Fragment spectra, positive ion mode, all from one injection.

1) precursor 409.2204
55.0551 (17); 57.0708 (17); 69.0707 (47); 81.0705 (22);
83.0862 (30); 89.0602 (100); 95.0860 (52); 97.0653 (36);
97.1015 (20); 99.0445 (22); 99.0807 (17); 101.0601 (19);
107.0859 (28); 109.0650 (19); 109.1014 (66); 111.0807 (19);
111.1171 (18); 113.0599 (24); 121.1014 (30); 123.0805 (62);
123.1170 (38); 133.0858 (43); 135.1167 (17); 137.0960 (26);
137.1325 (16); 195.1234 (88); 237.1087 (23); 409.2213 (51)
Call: Ion C20H34NaO7+, likely [M+Na]+ of C20H34O7; structure open. RT 14.0 min.
Peaks: 55.0551 C4H7+; 57.0708 C4H9+; 69.0707 C5H9+; 81.0705 C6H9+; 83.0862 C6H11+; 89.0602 C4H9O2+; 95.0860 C7H11+; 97.0653 C6H9O+; 97.1015 C7H13+; 99.0445 C5H7O2+; 99.0807 C6H11O+; 101.0601 C5H9O2+; 107.0859 C8H11+; 109.0650 C7H9O+; 109.1014 C8H13+; 111.0807 C7H11O+; 111.1171 C8H15+; 113.0599 C6H9O2+; 123.1170 C9H15+; 135.1167 C10H15+; 137.0960 C9H13O+; 137.1325 C10H17+; 195.1234 C8H19O5+; 409.2213 C20H34NaO7+ (precursor)

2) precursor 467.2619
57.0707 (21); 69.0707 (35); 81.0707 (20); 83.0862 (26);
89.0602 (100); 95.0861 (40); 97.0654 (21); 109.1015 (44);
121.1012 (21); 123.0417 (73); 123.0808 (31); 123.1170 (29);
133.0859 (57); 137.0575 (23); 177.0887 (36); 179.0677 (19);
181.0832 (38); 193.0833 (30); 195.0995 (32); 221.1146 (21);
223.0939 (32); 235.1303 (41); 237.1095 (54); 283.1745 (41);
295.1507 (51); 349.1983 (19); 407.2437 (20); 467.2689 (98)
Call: Low-mass fragments fit 123.1170 C9H15+, 109.1015 C8H13+, 95.0861 C7H11+, 89.0602 C4H9O2+, 83.0862 C6H11+, 81.0707 C6H9+, 69.0707 C5H9+, 57.0707 C4H9+. Possible markers: 89.0602 (polyethylene glycol unit). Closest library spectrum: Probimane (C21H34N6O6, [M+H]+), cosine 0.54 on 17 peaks; too weak to name it. RT 14.6 min.

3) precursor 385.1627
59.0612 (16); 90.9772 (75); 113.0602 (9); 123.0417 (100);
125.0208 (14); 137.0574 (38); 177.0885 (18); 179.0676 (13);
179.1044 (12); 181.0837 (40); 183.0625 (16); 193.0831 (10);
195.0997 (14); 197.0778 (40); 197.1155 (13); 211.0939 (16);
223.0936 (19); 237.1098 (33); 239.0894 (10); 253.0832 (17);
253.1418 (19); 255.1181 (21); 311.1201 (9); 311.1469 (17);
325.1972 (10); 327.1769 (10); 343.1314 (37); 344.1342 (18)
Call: Low-mass fragments fit 59.0612 C2H7N2+. RT 14.7 min.

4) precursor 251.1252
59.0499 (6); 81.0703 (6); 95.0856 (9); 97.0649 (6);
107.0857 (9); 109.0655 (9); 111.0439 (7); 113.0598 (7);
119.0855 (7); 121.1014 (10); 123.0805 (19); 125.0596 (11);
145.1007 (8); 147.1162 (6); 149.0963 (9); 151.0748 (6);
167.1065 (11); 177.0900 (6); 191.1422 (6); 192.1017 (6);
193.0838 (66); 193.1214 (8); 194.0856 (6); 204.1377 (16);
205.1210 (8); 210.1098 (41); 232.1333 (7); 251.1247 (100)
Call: Ion formula probably C12H20NaO4+. RT 14.8 min.
Peaks: 59.0499 C3H7O+; 81.0703 C6H9+; 95.0856 C7H11+; 97.0649 C6H9O+; 107.0857 C8H11+; 109.0655 C7H9O+; 111.0439 C6H7O2+; 113.0598 C6H9O2+; 119.0855 C9H11+; 125.0596 C7H9O2+; 149.0963 C10H13O+; 167.1065 C10H15O2+ (C2H5NaO2 lost); 177.0900 C9H14NaO2+ (C3H6O2 lost); 193.0838 C9H14NaO3+ (C3H6O lost); 193.1214 C10H18NaO2+ (C2H2O2 lost); 205.1210 C11H18NaO2+ (CH2O2 lost); 251.1247 C12H20NaO4+ (precursor)

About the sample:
Listed for the study as a whole: Synechococcus, environmental samples
Acquired on: Q Exactive
Method: Pos mode, MS2
Title: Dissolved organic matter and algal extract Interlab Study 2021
Keywords: Marine water, Phytoplankton
